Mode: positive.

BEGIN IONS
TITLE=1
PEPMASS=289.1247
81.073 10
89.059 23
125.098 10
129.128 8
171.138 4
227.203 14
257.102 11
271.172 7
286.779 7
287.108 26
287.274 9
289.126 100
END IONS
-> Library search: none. No confident formula. Retention time: 8.6 min.

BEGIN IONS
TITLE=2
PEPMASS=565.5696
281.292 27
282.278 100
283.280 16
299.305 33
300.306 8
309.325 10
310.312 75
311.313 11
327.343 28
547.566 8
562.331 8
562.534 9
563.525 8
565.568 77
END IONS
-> Tentative composition C36H73N2O2+. This scan alone may not settle the call. Retention time: 9.1 min.

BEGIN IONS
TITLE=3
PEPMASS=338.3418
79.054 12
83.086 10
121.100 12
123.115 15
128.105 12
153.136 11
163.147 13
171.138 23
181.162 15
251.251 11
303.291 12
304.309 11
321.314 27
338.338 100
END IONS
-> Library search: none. No confident formula. Mass differences fit NH3 to 321.314. Retention time: 8.6 min.

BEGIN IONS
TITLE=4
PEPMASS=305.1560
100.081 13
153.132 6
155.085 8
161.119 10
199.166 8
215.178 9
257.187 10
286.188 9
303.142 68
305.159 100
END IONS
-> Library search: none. Tentative formulas, best first: C18H25O2S+ (44% of fragment height). Retention time: 8.9 min.

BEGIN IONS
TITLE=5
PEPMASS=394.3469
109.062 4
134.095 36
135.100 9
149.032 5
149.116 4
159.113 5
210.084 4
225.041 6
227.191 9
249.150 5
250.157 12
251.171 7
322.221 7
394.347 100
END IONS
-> Composition C28H44N+; not identified further. This scan alone may not settle the call. Retention time: 8.5 min.

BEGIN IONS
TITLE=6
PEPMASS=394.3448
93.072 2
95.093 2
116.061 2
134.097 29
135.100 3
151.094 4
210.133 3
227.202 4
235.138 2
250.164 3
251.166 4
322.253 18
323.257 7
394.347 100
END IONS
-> [M+H]+ of C28H43N; a weak lead is DODPA, CC(C)(C)CC(C)(C)c1ccc(Nc2ccc(C(C)(C)CC(C)(C)C)cc2)cc1 or something close to it. This scan alone may not settle the call. Retention time: 8.5 min.
Possible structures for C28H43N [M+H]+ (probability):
- 38% DODPA, CC(C)(C)CC(C)(C)c1ccc(Nc2ccc(C(C)(C)CC(C)(C)C)cc2)cc1
- 62% something else
Annotated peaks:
- 134.097 C9H12N+
- 322.253 C23H32N+
- 394.347 C28H44N+ (precursor)

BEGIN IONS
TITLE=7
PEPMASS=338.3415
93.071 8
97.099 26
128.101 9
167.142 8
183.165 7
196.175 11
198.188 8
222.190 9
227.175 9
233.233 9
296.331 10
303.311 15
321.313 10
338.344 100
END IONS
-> Tentative composition C22H44NO+. Retention time: 9.1 min.

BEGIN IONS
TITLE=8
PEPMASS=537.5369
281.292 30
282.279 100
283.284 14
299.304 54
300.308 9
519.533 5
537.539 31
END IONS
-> [M+H]+ of C34H68N2O2; a weak lead is N-[2-(hexadecanoylamino)ethyl]hexadecanamide, CCCCCCCCCCCCCCCC(=O)NCCNC(=O)CCCCCCCCCCCCCCC or something close to it. Class: Fatty Acyls. This scan alone may not settle the call. Retention time: 9.3 min.
Possible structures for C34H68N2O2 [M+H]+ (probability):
- 63% N-[2-(hexadecanoylamino)ethyl]hexadecanamide, CCCCCCCCCCCCCCCC(=O)NCCNC(=O)CCCCCCCCCCCCCCC
- 37% something else
Annotated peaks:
- 282.279 C18H36NO+
- 299.304 C18H39N2O+
- 537.539 C34H69N2O2+ (precursor)

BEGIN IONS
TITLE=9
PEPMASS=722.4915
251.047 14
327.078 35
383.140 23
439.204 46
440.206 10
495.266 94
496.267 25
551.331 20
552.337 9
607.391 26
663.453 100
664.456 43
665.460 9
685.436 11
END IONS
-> Tentative composition C44H69NO5P+. Retention time: 9.3 min.
Annotated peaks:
- 251.047 C12H12O4P+
- 383.140 C22H24O4P+
- 439.204 C26H32O4P+
- 495.266 C30H40O4P+
- 551.331 C34H48O4P+
- 607.391 C38H56O4P+
- 663.453 C42H64O4P+

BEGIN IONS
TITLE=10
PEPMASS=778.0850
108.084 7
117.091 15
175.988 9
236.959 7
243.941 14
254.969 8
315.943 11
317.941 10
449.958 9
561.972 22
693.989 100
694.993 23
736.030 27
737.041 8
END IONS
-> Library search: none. No confident formula. Retention time: 8.7 min.

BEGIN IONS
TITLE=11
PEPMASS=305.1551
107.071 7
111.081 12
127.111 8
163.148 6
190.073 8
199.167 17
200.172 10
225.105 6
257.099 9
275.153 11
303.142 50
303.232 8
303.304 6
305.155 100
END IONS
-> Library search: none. No confident formula. Retention time: 8.4 min.

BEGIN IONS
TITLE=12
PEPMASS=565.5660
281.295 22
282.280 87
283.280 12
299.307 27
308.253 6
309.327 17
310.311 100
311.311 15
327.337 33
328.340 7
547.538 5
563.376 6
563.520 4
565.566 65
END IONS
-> Likely N-[2-(hexadecanoylamino)ethyl]octadecanamide, CCCCCCCCCCCCCCCCCC(=O)NCCNC(=O)CCCCCCCCCCCCCCC or a close isomer (C36H72N2O2, [M+H]+). Retention time: 8.6 min.
Possible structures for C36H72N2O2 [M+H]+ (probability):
- 72% N-[2-(hexadecanoylamino)ethyl]octadecanamide, CCCCCCCCCCCCCCCCCC(=O)NCCNC(=O)CCCCCCCCCCCCCCC
- 28% something else
Annotated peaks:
- 281.295 C18H37N2+
- 282.280 C18H36NO+
- 299.307 C18H39N2O+
- 309.327 C20H41N2+
- 310.311 C20H40NO+
- 327.337 C20H43N2O+
- 565.566 C36H73N2O2+ (precursor)

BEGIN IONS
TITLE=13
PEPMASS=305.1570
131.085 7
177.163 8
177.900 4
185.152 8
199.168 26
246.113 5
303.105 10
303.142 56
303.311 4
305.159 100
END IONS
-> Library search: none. Tentative formulas, best first: C18H25O2S+ (60% of fragment height). Top candidate: [M+H]+ of C18H24O2S. Assuming C18H25O2S+: fragment formulas: 177.163 C13H21+, 131.085 C10H11+. Retention time: 8.5 min.

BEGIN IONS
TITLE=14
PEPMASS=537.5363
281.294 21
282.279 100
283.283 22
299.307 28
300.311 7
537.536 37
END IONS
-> [M+H]+ of C34H68N2O2; a weak lead is N-[2-(hexadecanoylamino)ethyl]hexadecanamide, CCCCCCCCCCCCCCCC(=O)NCCNC(=O)CCCCCCCCCCCCCCC or something close to it. Retention time: 9.3 min.
Possible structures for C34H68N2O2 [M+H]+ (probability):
- 68% N-[2-(hexadecanoylamino)ethyl]hexadecanamide, CCCCCCCCCCCCCCCC(=O)NCCNC(=O)CCCCCCCCCCCCCCC
- 32% something else
Annotated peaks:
- 281.294 C18H37N2+
- 282.279 C18H36NO+
- 299.307 C18H39N2O+
- 537.536 C34H69N2O2+ (precursor)

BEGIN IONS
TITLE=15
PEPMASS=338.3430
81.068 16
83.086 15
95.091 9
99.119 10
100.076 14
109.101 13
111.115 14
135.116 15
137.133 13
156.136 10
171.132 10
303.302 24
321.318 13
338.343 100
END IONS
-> Tentative composition C22H44NO+. This scan alone may not settle the call. Retention time: 8.2 min.

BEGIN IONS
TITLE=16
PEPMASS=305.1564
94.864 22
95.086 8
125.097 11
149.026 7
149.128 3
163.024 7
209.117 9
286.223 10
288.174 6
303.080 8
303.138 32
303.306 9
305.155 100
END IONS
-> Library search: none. No confident formula. Retention time: 8.6 min.

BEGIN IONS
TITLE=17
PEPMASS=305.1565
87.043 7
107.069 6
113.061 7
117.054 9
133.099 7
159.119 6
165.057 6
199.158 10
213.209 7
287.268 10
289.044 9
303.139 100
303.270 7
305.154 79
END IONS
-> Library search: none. No confident formula. Retention time: 8.5 min.

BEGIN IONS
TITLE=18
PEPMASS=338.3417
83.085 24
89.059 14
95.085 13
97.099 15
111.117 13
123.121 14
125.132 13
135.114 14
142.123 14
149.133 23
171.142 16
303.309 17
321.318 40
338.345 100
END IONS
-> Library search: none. No confident formula. Retention time: 9.2 min.

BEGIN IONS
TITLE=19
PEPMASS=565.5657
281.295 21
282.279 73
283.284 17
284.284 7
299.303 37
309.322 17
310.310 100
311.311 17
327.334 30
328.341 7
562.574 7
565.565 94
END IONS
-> Likely N-[2-(hexadecanoylamino)ethyl]octadecanamide, CCCCCCCCCCCCCCCCCC(=O)NCCNC(=O)CCCCCCCCCCCCCCC or a close isomer (C36H72N2O2, [M+H]+). This scan alone may not settle the call. Retention time: 8.5 min.
Possible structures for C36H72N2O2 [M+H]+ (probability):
- 74% N-[2-(hexadecanoylamino)ethyl]octadecanamide, CCCCCCCCCCCCCCCCCC(=O)NCCNC(=O)CCCCCCCCCCCCCCC
- 26% something else
Annotated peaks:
- 281.295 C18H37N2+
- 282.279 C18H36NO+
- 310.310 C20H40NO+
- 565.565 C36H73N2O2+ (precursor)

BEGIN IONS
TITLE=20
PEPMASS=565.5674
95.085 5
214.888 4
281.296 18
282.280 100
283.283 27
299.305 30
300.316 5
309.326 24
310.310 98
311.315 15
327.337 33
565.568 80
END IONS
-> Likely N-[2-(hexadecanoylamino)ethyl]octadecanamide, CCCCCCCCCCCCCCCCCC(=O)NCCNC(=O)CCCCCCCCCCCCCCC or a close isomer (C36H72N2O2, [M+H]+). Retention time: 8.5 min.
Possible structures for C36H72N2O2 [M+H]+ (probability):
- 72% N-[2-(hexadecanoylamino)ethyl]octadecanamide, CCCCCCCCCCCCCCCCCC(=O)NCCNC(=O)CCCCCCCCCCCCCCC
- 28% something else
Annotated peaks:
- 95.085 C7H11+
- 281.296 C18H37N2+
- 282.280 C18H36NO+
- 299.305 C18H39N2O+
- 309.326 C20H41N2+
- 310.310 C20H40NO+
- 327.337 C20H43N2O+
- 565.568 C36H73N2O2+ (precursor)

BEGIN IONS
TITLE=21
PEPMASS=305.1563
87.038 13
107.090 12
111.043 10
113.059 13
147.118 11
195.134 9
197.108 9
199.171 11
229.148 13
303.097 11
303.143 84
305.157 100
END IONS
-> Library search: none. Tentative formulas, best first: C18H25O2S+ (45% of fragment height). Retention time: 9.1 min.

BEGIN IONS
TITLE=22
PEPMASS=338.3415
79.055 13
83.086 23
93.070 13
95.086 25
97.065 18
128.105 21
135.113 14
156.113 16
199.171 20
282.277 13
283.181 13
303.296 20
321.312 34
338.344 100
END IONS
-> Composition C22H44NO+; not identified further. This scan alone may not settle the call. Retention time: 9.1 min.

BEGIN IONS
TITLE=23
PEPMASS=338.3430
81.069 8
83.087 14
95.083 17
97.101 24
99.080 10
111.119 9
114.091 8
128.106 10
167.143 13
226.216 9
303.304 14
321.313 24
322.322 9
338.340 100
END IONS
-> Likely the lipid FA 22:1 amide (C22H43NO, [M+H]+). Retention time: 8.6 min.

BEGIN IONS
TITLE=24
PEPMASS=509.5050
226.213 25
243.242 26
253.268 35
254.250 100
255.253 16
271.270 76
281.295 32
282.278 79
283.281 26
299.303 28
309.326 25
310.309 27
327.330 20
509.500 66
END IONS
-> Composition C32H65N2O2+; not identified further. This scan alone may not settle the call. Retention time: 8.7 min.

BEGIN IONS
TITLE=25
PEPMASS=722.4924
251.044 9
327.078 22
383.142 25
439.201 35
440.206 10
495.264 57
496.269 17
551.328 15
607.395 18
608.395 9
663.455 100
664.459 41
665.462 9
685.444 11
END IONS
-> Tentative composition C44H69NO5P+. Retention time: 9.3 min.
Annotated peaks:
- 439.201 C26H32O4P+
- 495.264 C30H40O4P+
- 551.328 C34H48O4P+
- 663.455 C42H64O4P+

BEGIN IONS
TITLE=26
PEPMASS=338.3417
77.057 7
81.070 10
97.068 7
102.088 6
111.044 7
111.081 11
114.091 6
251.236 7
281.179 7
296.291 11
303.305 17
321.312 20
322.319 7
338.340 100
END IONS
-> Tentative composition C22H44NO+. Retention time: 8.2 min.

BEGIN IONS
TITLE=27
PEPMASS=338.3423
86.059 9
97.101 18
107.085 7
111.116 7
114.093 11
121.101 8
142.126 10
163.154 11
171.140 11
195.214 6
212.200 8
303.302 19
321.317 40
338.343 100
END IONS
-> Composition C22H44NO+; not identified further. This scan alone may not settle the call. Retention time: 8.6 min.

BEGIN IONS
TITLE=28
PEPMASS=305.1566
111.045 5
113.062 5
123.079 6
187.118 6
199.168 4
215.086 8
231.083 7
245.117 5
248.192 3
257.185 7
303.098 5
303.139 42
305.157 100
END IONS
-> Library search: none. Tentative formulas, best first: C18H25O2S+ (42% of fragment height). Retention time: 8.7 min.

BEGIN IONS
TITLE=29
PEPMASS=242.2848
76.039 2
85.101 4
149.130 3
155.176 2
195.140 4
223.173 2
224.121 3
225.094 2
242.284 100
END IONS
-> Composition C16H36N+; not identified further. Retention time: 9.0 min.

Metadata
MS platform: maXis
Sample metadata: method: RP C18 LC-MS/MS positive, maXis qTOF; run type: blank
Study: AMG 500 antibiotics 09222016
Repository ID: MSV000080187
